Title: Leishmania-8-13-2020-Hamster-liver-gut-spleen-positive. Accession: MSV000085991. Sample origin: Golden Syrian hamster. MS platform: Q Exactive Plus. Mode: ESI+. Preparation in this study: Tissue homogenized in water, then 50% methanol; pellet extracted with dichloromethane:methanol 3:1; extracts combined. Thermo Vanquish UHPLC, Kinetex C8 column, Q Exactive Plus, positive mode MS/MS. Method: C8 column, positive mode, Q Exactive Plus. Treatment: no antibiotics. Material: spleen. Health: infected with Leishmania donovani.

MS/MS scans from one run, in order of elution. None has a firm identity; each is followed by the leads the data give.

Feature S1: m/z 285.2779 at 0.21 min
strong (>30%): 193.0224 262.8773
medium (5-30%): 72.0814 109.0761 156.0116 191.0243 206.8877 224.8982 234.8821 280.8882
Composition C18H37O2+; not identified further. This scan alone may not settle the call. Much of the strong signal is not assigned to this ion.

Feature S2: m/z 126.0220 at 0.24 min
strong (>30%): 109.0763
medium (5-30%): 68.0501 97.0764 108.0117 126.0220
Best structure, with high confidence: Taurine, NCCS(=O)(=O)O (C2H7NO3S, [M+H]+). Much of the strong signal is not assigned to this ion.

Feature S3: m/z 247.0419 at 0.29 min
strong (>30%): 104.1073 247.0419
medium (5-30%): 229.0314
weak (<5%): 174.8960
Composition C7H12NaO8+; not identified further. This scan alone may not settle the call. Much of the strong signal is not assigned to this ion.

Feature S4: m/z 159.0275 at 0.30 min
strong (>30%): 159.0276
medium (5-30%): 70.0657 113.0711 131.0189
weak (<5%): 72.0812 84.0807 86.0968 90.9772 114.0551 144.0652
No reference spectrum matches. No formula scored well.

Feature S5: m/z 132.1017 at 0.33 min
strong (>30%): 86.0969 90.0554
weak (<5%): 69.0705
Tentatively Leucine, CC(C)CC(N)C(=O)O or a related isomer (C6H13NO2, [M+H]+).
Chance of each structure for C6H13NO2 [M+H]+: 0.55 Leucine, CC(C)CC(N)C(=O)O; 0.06 Isoleucine, CCC(C)C(N)C(=O)O; 0.39 none of these
Annotated peaks: 90.0554 C3H8NO2+ (loss of C3H6); 86.0969 C5H12N+ (loss of CH2O2); 69.0705 C5H9+ (loss of CH5NO2)

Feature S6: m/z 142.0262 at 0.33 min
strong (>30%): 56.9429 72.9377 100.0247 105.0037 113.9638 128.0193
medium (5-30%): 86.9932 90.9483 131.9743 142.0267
Reads as inorganic or metal-containing ion. This scan alone may not settle the call.

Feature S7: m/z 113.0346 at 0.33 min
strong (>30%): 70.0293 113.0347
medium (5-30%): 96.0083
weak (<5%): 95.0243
[M+H]+ of C4H4N2O2, probably Uracil, O=c1cc[nH]c(=O)[nH]1. Likely class: Diazines.
Chance of each structure for C4H4N2O2 [M+H]+: 0.80 Uracil, O=c1cc[nH]c(=O)[nH]1; 0.20 none of these
Annotated peaks: 113.0347 C4H5N2O2+ precursor; 96.0083 C4H2NO2+ (loss of NH3); 95.0243 C4H3N2O+ (loss of H2O); 70.0293 C3H4NO+ (loss of HNCO)

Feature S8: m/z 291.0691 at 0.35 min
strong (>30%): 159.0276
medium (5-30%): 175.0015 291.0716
[M+Na]+ of C10H12N4O5, probably Inosine, O=c1nc[nH]c2c1ncn2C1OC(CO)C(O)C1O. Likely class: Purine nucleosides.
Chance of each structure for C10H12N4O5 [M+Na]+: 0.80 Inosine, O=c1nc[nH]c2c1ncn2C1OC(CO)C(O)C1O; 0.20 none of these
Annotated peaks: 291.0716 C10H12N4NaO5+ precursor; 175.0015 C7H4NaO4+ (loss of C3H8N4O); 159.0276 C5H4N4NaO+ (loss of C5H8O4)
